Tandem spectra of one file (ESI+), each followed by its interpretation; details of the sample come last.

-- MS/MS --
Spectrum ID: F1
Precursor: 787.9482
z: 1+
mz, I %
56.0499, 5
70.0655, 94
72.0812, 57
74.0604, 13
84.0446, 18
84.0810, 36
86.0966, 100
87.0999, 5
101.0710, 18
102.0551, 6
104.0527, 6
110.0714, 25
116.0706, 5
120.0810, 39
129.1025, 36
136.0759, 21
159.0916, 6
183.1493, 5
By mass alone: 159.0916 C10H11N2+, 136.0759 C8H10NO+, 129.1025 C6H13N2O+, 120.0810 C8H10N+, 110.0714 C5H8N3+, 102.0551 C4H8NO2+, 101.0710 C4H9N2O+, 86.0966 C5H12N+, 84.0810 C5H10N+, 84.0446 C4H6NO+, 74.0604 C3H8NO+, 72.0812 C4H10N+, 70.0655 C4H8N+, 56.0499 C3H6N+. No formula scored well. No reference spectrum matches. RT = 221 s

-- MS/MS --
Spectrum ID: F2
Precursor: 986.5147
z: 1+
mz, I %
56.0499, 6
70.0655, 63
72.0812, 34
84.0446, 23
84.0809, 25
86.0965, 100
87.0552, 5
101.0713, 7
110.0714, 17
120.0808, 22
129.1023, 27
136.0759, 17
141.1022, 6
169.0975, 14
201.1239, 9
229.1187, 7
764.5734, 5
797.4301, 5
By mass alone: 169.0975 C8H13N2O2+, 141.1022 C7H13N2O+, 136.0759 C8H10NO+, 129.1023 C6H13N2O+, 120.0808 C8H10N+, 110.0714 C5H8N3+, 101.0713 C4H9N2O+, 86.0965 C5H12N+, 84.0809 C5H10N+, 84.0446 C4H6NO+, 72.0812 C4H10N+, 70.0655 C4H8N+, 56.0499 C3H6N+. No formula scored well. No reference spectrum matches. RT = 245 s

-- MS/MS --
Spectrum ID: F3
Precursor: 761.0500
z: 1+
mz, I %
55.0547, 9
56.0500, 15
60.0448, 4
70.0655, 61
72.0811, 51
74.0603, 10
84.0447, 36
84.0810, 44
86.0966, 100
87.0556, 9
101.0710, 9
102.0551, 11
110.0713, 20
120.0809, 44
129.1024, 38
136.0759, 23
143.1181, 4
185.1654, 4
By mass alone: 136.0759 C8H10NO+, 129.1024 C6H13N2O+, 120.0809 C8H10N+, 110.0713 C5H8N3+, 102.0551 C4H8NO2+, 101.0710 C4H9N2O+, 87.0556 C3H7N2O+, 86.0966 C5H12N+, 84.0810 C5H10N+, 84.0447 C4H6NO+, 74.0603 C3H8NO+, 72.0811 C4H10N+, 70.0655 C4H8N+, 56.0500 C3H6N+, 55.0547 C4H7+. No formula scored well. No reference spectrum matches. RT = 277 s

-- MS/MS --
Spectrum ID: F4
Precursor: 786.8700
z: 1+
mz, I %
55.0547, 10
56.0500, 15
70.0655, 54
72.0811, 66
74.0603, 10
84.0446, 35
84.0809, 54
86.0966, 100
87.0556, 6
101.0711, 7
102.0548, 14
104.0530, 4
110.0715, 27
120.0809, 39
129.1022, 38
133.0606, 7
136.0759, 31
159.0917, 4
By mass alone: 136.0759 C8H10NO+, 120.0809 C8H10N+, 110.0715 C5H8N3+, 102.0548 C4H8NO2+, 101.0711 C4H9N2O+, 87.0556 C3H7N2O+, 86.0966 C5H12N+, 84.0809 C5H10N+, 84.0446 C4H6NO+, 74.0603 C3H8NO+, 72.0811 C4H10N+, 70.0655 C4H8N+, 56.0500 C3H6N+, 55.0547 C4H7+. No formula scored well. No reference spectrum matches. RT = 279 s

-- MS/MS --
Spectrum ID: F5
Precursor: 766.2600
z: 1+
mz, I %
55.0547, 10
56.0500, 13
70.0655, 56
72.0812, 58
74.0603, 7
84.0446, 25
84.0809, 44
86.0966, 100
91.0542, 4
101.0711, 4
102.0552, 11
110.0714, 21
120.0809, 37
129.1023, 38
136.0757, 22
By mass alone: 136.0757 C8H10NO+, 129.1023 C6H13N2O+, 120.0809 C8H10N+, 110.0714 C5H8N3+, 102.0552 C4H8NO2+, 86.0966 C5H12N+, 84.0809 C5H10N+, 84.0446 C4H6NO+, 74.0603 C3H8NO+, 72.0812 C4H10N+, 70.0655 C4H8N+, 56.0500 C3H6N+, 55.0547 C4H7+. No formula scored well. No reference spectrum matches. RT = 282 s

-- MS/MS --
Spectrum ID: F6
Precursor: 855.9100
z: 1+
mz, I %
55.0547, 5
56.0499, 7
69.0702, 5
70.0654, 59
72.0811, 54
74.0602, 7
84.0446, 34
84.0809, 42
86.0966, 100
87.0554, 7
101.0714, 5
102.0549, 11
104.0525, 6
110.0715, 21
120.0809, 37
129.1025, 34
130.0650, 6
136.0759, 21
By mass alone: 136.0759 C8H10NO+, 130.0650 C9H8N+, 129.1025 C6H13N2O+, 120.0809 C8H10N+, 110.0715 C5H8N3+, 102.0549 C4H8NO2+, 101.0714 C4H9N2O+, 87.0554 C3H7N2O+, 86.0966 C5H12N+, 84.0809 C5H10N+, 84.0446 C4H6NO+, 74.0602 C3H8NO+, 72.0811 C4H10N+, 70.0654 C4H8N+, 56.0499 C3H6N+, 55.0547 C4H7+. No formula scored well. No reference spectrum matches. RT = 305 s

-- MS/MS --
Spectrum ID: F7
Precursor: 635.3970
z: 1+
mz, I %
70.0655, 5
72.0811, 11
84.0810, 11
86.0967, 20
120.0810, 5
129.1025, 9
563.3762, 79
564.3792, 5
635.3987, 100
By mass alone: 129.1025 C6H13N2O+, 120.0810 C8H10N+, 86.0967 C5H12N+, 84.0810 C5H10N+, 72.0811 C4H10N+, 70.0655 C4H8N+. No formula scored well. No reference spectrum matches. RT = 315 s

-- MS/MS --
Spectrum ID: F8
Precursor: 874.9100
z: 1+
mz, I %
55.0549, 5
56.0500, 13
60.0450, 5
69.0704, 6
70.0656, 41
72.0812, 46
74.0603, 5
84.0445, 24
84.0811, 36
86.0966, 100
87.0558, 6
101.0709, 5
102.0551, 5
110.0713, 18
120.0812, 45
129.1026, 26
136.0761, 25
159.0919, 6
By mass alone: 159.0919 C10H11N2+, 136.0761 C8H10NO+, 129.1026 C6H13N2O+, 120.0812 C8H10N+, 110.0713 C5H8N3+, 87.0558 C3H7N2O+, 86.0966 C5H12N+, 84.0811 C5H10N+, 84.0445 C4H6NO+, 74.0603 C3H8NO+, 72.0812 C4H10N+, 70.0656 C4H8N+, 69.0704 C5H9+, 60.0450 C2H6NO+, 56.0500 C3H6N+. No formula scored well. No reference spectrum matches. RT = 319 s

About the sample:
Organism: Mus musculus
Acquired on: Q Exactive
Material: colon
Extract: methanol-water (1:1)
Method: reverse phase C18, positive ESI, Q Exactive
Data set: ABX 3D Mouse Plates 1-16
Keywords: 3DMouse
